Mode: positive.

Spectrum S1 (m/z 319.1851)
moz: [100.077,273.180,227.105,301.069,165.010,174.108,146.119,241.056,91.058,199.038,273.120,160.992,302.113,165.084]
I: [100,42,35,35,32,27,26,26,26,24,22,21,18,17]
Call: Neutral losses: CH2O2 to 273.180. Formula: undetermined. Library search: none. Retention 555 s.

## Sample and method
Source given for the study: vinegar
Acquired on: Agilent 5977B,  TripleTOF5600
Run details: material: commercial vinegar
Data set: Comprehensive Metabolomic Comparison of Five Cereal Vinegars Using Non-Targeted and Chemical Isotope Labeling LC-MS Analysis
